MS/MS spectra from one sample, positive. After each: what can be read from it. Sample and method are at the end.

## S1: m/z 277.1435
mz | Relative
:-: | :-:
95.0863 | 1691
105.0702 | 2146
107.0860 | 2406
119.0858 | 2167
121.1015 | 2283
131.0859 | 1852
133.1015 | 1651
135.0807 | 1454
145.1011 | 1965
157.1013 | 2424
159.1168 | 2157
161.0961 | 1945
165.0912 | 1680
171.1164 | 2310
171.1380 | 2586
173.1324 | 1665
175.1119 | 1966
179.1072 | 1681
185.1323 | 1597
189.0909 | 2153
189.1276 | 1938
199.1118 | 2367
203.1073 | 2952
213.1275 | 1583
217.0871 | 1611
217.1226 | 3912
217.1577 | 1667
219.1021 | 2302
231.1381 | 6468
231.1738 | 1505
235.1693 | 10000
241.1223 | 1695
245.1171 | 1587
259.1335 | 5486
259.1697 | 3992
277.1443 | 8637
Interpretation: The ion is C16H21O4+. Retention 9.1 min.
Peak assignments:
95.0863 C7H11+
105.0702 C8H9+
107.0860 C8H11+
119.0858 C9H11+
121.1015 C9H13+
131.0859 C10H11+
135.0807 C9H11O+
157.1013 C12H13+
159.1168 C12H15+
161.0961 C11H13O+
165.0912 C10H13O2+
173.1324 C13H17+
175.1119 C12H15O+
179.1072 C11H15O2+ loss of C5H6O2
185.1323 C14H17+ loss of C2H4O4
189.0909 C12H13O2+ loss of C4H8O2
189.1276 C13H17O+ loss of C3H4O3
199.1118 C14H15O+ loss of C2H6O3
203.1073 C13H15O2+ loss of C3H6O2
213.1275 C15H17O+ loss of CH2O2 + H2O
217.0871 C13H13O3+ loss of C3H8O
217.1226 C14H17O2+ loss of C2H4O2
219.1021 C13H15O3+ loss of C3H6O
231.1381 C15H19O2+ loss of CH2O2
241.1223 C16H17O2+ loss of 2 H2O
259.1335 C16H19O3+ loss of H2O
277.1443 C16H21O4+ precursor

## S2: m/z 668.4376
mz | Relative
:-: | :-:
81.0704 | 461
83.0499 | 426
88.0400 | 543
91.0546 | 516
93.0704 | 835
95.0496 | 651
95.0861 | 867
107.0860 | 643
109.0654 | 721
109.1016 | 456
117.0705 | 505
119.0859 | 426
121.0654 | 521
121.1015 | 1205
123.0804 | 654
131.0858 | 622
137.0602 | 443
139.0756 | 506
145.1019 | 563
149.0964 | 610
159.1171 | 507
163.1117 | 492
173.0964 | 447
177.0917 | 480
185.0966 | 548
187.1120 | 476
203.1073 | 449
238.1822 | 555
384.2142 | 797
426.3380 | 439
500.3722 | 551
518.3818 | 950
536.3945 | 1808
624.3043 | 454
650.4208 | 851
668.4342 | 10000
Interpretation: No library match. No confident formula. Low-mass fragments fit 159.1171 C12H15+, 149.0964 C10H13O+, 131.0858 C10H11+, 121.1015 C9H13+, 121.0654 C8H9O+, 119.0859 C9H11+, 117.0705 C9H9+, 109.1016 C8H13+, 109.0654 C7H9O+, 107.0860 C8H11+, 95.0861 C7H11+, 95.0496 C6H7O+, 93.0704 C7H9+, 91.0546 C7H7+, 88.0400 C3H6NO2+, 83.0499 C5H7O+, 81.0704 C6H9+. Often a marker: 91.0546 (benzyl or tropylium); isomers are possible. Retention 9.2 min.

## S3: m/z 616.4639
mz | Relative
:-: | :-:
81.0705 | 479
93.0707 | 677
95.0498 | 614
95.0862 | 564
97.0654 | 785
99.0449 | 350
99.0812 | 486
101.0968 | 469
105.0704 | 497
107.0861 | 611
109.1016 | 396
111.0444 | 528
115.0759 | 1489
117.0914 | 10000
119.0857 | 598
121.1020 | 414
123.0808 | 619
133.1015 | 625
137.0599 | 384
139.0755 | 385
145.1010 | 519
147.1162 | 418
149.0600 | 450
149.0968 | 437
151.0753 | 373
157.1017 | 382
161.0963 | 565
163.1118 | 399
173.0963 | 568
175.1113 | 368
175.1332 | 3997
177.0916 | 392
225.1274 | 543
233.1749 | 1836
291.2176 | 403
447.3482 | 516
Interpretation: [M+NH4]+ of C30H62O11; probably PPG (10), CC(O)COC(C)COC(C)COC(C)COC(C)COC(C)COC(C)COC(C)COC(C)COC(C)CO or a near isomer. Likely class: Organooxygen compounds. Retention 9.1 min.
Candidates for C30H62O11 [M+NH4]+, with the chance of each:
PPG (10), CC(O)COC(C)COC(C)COC(C)COC(C)COC(C)COC(C)COC(C)COC(C)COC(C)CO, p=21%
not listed, p=79%
Peak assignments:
81.0705 C6H9+
93.0707 C7H9+
95.0498 C6H7O+
95.0862 C7H11+
97.0654 C6H9O+
99.0812 C6H11O+
101.0968 C6H13O+
105.0704 C8H9+
107.0861 C8H11+
111.0444 C6H7O2+
115.0759 C6H11O2+
117.0914 C6H13O2+
119.0857 C9H11+
121.1020 C9H13+
123.0808 C8H11O+
149.0600 C9H9O2+
149.0968 C10H13O+
161.0963 C11H13O+
173.0963 C12H13O+
175.1332 C9H19O3+
225.1274 C16H17O+
233.1749 C12H25O4+
291.2176 C15H31O5+

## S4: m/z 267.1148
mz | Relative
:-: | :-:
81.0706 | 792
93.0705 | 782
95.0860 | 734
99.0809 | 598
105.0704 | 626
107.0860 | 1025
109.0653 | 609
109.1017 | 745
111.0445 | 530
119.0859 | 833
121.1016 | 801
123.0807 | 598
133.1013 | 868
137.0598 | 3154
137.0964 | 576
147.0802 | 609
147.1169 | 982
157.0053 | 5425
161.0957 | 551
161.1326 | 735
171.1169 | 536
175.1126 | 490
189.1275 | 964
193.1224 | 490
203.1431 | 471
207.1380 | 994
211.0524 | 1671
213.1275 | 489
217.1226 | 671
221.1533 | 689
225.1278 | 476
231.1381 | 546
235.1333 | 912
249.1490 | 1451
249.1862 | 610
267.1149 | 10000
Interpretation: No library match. Ranked ion formulas (unconfirmed): C15H20ClO2+ (score 0.16, explains 86%). Precursor loses HCl to 231.1381, C4H8 to 211.0524. Low-mass fragments fit 171.1169 C13H15+, 161.1326 C12H17+, 147.1169 C11H15+, 137.0964 C9H13O+, 123.0807 C8H11O+, 121.1016 C9H13+, 119.0859 C9H11+, 111.0445 C6H7O2+, 109.1017 C8H13+, 109.0653 C7H9O+, 107.0860 C8H11+, 105.0704 C8H9+, 99.0809 C6H11O+, 95.0860 C7H11+, 93.0705 C7H9+, 81.0706 C6H9+. Retention 9.3 min.

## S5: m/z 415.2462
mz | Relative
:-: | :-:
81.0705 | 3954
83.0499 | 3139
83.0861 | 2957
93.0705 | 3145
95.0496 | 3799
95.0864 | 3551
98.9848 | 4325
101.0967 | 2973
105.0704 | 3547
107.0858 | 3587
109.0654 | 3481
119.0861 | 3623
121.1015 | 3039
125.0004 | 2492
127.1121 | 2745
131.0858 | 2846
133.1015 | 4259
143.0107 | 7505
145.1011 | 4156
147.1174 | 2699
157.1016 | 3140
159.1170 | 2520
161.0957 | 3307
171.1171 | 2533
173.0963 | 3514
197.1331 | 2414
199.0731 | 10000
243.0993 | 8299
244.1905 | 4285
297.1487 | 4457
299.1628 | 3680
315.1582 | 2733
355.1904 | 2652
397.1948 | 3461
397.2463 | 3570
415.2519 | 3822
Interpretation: [M+H]+ of C18H39O8P; probably bis(2-butoxyethyl) 2-(3-hydroxybutoxy)ethyl phosphate, CCCCOCCOP(=O)(OCCOCCCC)OCCOCCC(C)O or a near isomer. Retention 9.1 min.
Peak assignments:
81.0705 C6H9+
83.0499 C5H7O+
83.0861 C6H11+
93.0705 C7H9+
95.0496 C6H7O+
95.0864 C7H11+
98.9848 H4O4P+
101.0967 C6H13O+
105.0704 C8H9+
107.0858 C8H11+
109.0654 C7H9O+
119.0861 C9H11+
121.1015 C9H13+
125.0004 C2H6O4P+
127.1121 C8H15O+
131.0858 C10H11+
143.0107 C2H8O5P+
147.1174 C11H15+
157.1016 C12H13+
159.1170 C12H15+
171.1171 C13H15+
173.0963 C12H13O+
197.1331 C15H17+
199.0731 C6H16O5P+
243.0993 C8H20O6P+
299.1628 C12H28O6P+
315.1582 C12H28O7P+
355.1904 C15H32O7P+ loss of C3H8O
415.2519 C18H40O8P+ precursor

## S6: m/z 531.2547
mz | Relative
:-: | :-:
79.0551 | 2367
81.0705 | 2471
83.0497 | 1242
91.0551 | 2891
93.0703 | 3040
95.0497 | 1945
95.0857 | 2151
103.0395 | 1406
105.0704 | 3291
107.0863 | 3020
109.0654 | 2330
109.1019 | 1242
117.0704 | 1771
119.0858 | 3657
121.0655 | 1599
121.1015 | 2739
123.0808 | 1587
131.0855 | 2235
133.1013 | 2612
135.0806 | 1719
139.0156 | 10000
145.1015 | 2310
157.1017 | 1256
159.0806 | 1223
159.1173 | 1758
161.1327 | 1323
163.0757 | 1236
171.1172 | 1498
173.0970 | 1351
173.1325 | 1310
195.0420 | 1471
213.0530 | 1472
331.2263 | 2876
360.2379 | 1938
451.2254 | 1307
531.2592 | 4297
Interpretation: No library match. No confident formula. Low-mass fragments fit 173.1325 C13H17+, 171.1172 C13H15+, 161.1327 C12H17+, 159.1173 C12H15+, 159.0806 C11H11O+, 157.1017 C12H13+, 135.0806 C9H11O+, 131.0855 C10H11+, 123.0808 C8H11O+, 121.1015 C9H13+, 121.0655 C8H9O+, 119.0858 C9H11+, 117.0704 C9H9+, 109.1019 C8H13+, 109.0654 C7H9O+, 107.0863 C8H11+, 105.0704 C8H9+, 103.0395 C4H7O3+, 95.0857 C7H11+, 95.0497 C6H7O+, 93.0703 C7H9+, 91.0551 C7H7+, 83.0497 C5H7O+, 81.0705 C6H9+. Often a marker: 91.0551 (benzyl or tropylium); isomers are possible. Retention 9.4 min.

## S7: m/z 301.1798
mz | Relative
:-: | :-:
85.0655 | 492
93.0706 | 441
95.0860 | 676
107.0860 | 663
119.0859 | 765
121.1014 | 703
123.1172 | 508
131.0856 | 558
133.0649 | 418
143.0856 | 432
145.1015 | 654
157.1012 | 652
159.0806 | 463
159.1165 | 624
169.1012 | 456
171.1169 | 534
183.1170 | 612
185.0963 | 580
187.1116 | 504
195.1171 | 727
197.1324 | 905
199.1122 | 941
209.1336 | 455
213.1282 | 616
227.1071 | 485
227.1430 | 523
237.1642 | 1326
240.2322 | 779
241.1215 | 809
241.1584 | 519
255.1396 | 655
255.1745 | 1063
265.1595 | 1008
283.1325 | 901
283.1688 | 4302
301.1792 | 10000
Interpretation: The ion is C19H25O3+. Retention 9.0 min.
Peak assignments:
85.0655 C5H9O+
93.0706 C7H9+
95.0860 C7H11+
107.0860 C8H11+
119.0859 C9H11+
121.1014 C9H13+
123.1172 C9H15+
131.0856 C10H11+
133.0649 C9H9O+
143.0856 C11H11+
157.1012 C12H13+
159.0806 C11H11O+
159.1165 C12H15+
169.1012 C13H13+
171.1169 C13H15+
183.1170 C14H15+
185.0963 C13H13O+
187.1116 C13H15O+
195.1171 C15H15+
197.1324 C15H17+
199.1122 C14H15O+
209.1336 C16H17+ loss of C3H8O3
213.1282 C15H17O+ loss of C4H8O2
227.1071 C15H15O2+ loss of C4H10O
227.1430 C16H19O+ loss of C3H6O2
237.1642 C18H21+ loss of CH2O2 + H2O
255.1396 C17H19O2+ loss of C2H6O
255.1745 C18H23O+ loss of CH2O2
265.1595 C19H21O+ loss of 2 H2O
301.1792 C19H25O3+ precursor

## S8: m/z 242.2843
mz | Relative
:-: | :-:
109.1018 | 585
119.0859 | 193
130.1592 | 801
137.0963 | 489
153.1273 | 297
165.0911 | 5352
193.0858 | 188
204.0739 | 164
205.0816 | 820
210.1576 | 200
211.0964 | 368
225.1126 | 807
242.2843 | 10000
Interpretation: Tentative composition C16H36N+. Retention 9.3 min.

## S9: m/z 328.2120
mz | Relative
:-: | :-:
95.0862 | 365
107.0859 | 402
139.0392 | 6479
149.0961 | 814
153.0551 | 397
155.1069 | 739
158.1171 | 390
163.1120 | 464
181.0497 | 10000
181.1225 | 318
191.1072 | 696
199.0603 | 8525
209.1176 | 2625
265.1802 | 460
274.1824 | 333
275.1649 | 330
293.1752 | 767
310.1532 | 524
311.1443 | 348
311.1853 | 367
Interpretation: Ion C17H30NO5+, likely [M+NH4]+ of C17H26O5; structure open. Retention 9.2 min.
Peak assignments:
107.0859 C8H11+
139.0392 C7H7O3+
149.0961 C10H13O+
155.1069 C9H15O2+
163.1120 C11H15O+
199.0603 C9H11O5+
209.1176 C12H17O3+
265.1802 C16H25O3+ loss of CH5NO2
293.1752 C17H25O4+ loss of H2O + NH3

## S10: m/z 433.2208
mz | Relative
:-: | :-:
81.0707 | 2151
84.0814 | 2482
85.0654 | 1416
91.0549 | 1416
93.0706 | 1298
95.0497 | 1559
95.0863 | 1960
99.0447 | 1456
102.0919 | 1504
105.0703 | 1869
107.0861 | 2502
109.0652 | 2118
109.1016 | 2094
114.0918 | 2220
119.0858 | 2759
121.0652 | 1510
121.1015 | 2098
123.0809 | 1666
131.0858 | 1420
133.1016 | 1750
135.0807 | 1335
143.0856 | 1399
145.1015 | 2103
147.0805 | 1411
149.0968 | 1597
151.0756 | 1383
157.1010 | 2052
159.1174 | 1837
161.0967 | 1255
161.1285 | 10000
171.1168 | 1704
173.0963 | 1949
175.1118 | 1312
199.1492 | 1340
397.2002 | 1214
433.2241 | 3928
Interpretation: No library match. No confident formula. Precursor loses 2 H2O to 397.2002. Low-mass fragments fit 159.1174 C12H15+, 149.0968 C10H13O+, 143.0856 C11H11+, 135.0807 C9H11O+, 131.0858 C10H11+, 123.0809 C8H11O+, 121.1015 C9H13+, 121.0652 C8H9O+, 119.0858 C9H11+, 114.0918 C6H12NO+, 109.1016 C8H13+, 109.0652 C7H9O+, 107.0861 C8H11+, 105.0703 C8H9+, 102.0919 C5H12NO+, 99.0447 C5H7O2+, 95.0863 C7H11+, 95.0497 C6H7O+, 93.0706 C7H9+, 91.0549 C7H7+, 85.0654 C5H9O+, 84.0814 C5H10N+, 81.0707 C6H9+. Often a marker: 84.0814 (lysine or pipecolate immonium); isomers are possible. Retention 9.3 min.

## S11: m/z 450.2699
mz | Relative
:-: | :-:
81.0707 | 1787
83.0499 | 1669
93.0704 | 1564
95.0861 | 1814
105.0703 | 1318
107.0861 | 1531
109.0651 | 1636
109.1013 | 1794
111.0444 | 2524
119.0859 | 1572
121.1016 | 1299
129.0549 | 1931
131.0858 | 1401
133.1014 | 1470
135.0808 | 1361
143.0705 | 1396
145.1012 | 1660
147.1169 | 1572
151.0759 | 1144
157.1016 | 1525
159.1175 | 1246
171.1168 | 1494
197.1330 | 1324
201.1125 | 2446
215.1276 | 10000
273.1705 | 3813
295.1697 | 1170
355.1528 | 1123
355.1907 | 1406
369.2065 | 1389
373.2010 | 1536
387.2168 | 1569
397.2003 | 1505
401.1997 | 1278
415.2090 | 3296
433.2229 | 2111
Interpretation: Tentative composition C21H40NO9+. Retention 9.2 min.
Peak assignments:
81.0707 C6H9+
83.0499 C5H7O+
93.0704 C7H9+
95.0861 C7H11+
105.0703 C8H9+
107.0861 C8H11+
109.0651 C7H9O+
109.1013 C8H13+
111.0444 C6H7O2+
119.0859 C9H11+
121.1016 C9H13+
129.0549 C6H9O3+
131.0858 C10H11+
135.0808 C9H11O+
143.0705 C7H11O3+
147.1169 C11H15+
151.0759 C9H11O2+
157.1016 C12H13+
159.1175 C12H15+
171.1168 C13H15+
197.1330 C15H17+
201.1125 C10H17O4+
273.1705 C14H25O5+

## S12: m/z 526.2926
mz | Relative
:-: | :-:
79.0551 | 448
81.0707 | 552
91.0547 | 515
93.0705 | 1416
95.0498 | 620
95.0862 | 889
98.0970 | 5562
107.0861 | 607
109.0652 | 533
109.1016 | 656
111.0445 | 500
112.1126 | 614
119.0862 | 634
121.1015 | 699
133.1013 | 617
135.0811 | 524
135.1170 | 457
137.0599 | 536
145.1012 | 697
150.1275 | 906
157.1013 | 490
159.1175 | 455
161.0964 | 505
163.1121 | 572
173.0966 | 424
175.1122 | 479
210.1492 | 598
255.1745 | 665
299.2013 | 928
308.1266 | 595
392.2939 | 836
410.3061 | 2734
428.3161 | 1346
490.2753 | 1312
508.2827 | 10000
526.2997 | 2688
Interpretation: Tentative composition C27H45NO7P+. A better scan would help confirm this. Retention 9.3 min.
Peak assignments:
79.0551 C6H7+
81.0707 C6H9+
91.0547 C7H7+
93.0705 C7H9+
95.0498 C6H7O+
95.0862 C7H11+
98.0970 C6H12N+
107.0861 C8H11+
109.0652 C7H9O+
109.1016 C8H13+
111.0445 C6H7O2+
112.1126 C7H14N+
119.0862 C9H11+
121.1015 C9H13+
135.0811 C9H11O+
135.1170 C10H15+
137.0599 C8H9O2+
150.1275 C10H16N+
157.1013 C12H13+
159.1175 C12H15+
161.0964 C11H13O+
163.1121 C11H15O+
173.0966 C12H13O+
175.1122 C12H15O+
210.1492 C12H20NO2+
255.1745 C18H23O+
299.2013 C20H27O2+
308.1266 C12H23NO6P+
428.3161 C27H42NO3+ loss of H3PO4
490.2753 C27H41NO5P+ loss of 2 H2O
508.2827 C27H43NO6P+ loss of H2O
526.2997 C27H45NO7P+ precursor

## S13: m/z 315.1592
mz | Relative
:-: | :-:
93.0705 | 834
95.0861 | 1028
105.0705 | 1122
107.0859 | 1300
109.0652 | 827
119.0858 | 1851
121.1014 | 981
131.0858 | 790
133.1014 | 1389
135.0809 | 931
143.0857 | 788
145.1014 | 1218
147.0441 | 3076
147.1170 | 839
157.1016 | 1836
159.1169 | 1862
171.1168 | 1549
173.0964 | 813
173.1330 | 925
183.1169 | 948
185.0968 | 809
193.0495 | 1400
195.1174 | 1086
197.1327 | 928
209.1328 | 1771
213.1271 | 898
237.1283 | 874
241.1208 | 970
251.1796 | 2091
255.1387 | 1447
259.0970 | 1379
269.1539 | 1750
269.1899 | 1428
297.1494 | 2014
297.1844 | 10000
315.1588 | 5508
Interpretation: The ion is C19H23O4+. Retention 9.1 min.
Peak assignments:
93.0705 C7H9+
95.0861 C7H11+
105.0705 C8H9+
107.0859 C8H11+
109.0652 C7H9O+
119.0858 C9H11+
121.1014 C9H13+
131.0858 C10H11+
135.0809 C9H11O+
143.0857 C11H11+
147.0441 C9H7O2+
147.1170 C11H15+
157.1016 C12H13+
159.1169 C12H15+
171.1168 C13H15+
173.0964 C12H13O+
173.1330 C13H17+
183.1169 C14H15+
185.0968 C13H13O+
193.0495 C10H9O4+
195.1174 C15H15+
197.1327 C15H17+
209.1328 C16H17+
237.1283 C17H17O+ loss of C2H6O3
255.1387 C17H19O2+ loss of C2H4O2
259.0970 C15H15O4+ loss of C4H8
269.1539 C18H21O2+ loss of CH2O2
297.1494 C19H21O3+ loss of H2O
315.1588 C19H23O4+ precursor

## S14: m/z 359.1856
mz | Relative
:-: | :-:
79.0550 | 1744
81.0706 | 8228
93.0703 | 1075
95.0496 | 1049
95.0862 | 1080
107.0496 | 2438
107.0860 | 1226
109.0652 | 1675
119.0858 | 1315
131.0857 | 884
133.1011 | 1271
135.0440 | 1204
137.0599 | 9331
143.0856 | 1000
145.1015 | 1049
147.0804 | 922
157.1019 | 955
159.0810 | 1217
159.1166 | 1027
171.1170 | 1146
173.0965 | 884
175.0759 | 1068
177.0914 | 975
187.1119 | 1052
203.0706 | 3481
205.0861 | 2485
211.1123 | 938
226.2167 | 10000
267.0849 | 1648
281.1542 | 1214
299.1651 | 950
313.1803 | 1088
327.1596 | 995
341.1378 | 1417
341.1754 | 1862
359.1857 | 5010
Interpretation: The ion is C21H27O5+. Retention 9.0 min.
Peak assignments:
79.0550 C6H7+
81.0706 C6H9+
93.0703 C7H9+
95.0496 C6H7O+
95.0862 C7H11+
107.0496 C7H7O+
107.0860 C8H11+
109.0652 C7H9O+
119.0858 C9H11+
131.0857 C10H11+
135.0440 C8H7O2+
137.0599 C8H9O2+
143.0856 C11H11+
147.0804 C10H11O+
157.1019 C12H13+
159.0810 C11H11O+
159.1166 C12H15+
171.1170 C13H15+
173.0965 C12H13O+
175.0759 C11H11O2+
177.0914 C11H13O2+
187.1119 C13H15O+
203.0706 C12H11O3+
205.0861 C12H13O3+
211.1123 C15H15O+
281.1542 C19H21O2+ loss of C2H6O3
299.1651 C19H23O3+ loss of C2H4O2
313.1803 C20H25O3+ loss of CH2O2
327.1596 C20H23O4+ loss of CH4O
341.1754 C21H25O4+ loss of H2O
359.1857 C21H27O5+ precursor

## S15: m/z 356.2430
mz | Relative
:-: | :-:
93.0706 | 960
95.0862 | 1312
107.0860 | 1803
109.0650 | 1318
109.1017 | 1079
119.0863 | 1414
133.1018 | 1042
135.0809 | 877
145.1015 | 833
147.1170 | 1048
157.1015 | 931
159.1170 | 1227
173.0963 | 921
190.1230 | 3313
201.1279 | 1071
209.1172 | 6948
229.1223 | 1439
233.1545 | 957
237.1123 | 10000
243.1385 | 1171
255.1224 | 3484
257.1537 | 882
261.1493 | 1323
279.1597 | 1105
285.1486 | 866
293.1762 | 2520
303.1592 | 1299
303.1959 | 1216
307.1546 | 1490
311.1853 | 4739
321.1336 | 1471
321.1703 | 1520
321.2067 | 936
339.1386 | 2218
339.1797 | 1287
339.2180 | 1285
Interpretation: Tentative composition C19H34NO5+. Retention 9.2 min.

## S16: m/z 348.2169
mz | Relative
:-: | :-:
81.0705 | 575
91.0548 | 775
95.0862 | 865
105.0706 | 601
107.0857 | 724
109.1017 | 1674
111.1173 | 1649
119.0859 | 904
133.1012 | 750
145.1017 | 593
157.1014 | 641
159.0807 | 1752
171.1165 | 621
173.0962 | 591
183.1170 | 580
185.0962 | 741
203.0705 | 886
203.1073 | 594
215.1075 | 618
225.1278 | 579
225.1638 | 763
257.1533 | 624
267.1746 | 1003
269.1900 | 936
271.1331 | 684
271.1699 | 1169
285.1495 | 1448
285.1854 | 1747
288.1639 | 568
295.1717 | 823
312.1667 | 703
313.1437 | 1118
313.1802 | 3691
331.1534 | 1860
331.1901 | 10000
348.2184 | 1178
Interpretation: Ion C20H30NO4+, likely [M+NH4]+ of C20H26O4; structure open. Retention 9.0 min.
Peak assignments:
81.0705 C6H9+
91.0548 C7H7+
95.0862 C7H11+
105.0706 C8H9+
107.0857 C8H11+
109.1017 C8H13+
111.1173 C8H15+
119.0859 C9H11+
157.1014 C12H13+
159.0807 C11H11O+
171.1165 C13H15+
173.0962 C12H13O+
183.1170 C14H15+
185.0962 C13H13O+
203.0705 C12H11O3+
203.1073 C13H15O2+
215.1075 C14H15O2+
225.1638 C17H21+
267.1746 C19H23O+ loss of CH7NO3
271.1331 C17H19O3+ loss of C3H11NO
271.1699 C18H23O2+ loss of C2H7NO2
285.1495 C18H21O3+ loss of C2H9NO
285.1854 C19H25O2+ loss of CH5NO2
313.1802 C20H25O3+ loss of H2O + NH3
348.2184 C20H30NO4+ precursor

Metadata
Source given for the study: environmental samples
Instrument: Q Exactive
Preparation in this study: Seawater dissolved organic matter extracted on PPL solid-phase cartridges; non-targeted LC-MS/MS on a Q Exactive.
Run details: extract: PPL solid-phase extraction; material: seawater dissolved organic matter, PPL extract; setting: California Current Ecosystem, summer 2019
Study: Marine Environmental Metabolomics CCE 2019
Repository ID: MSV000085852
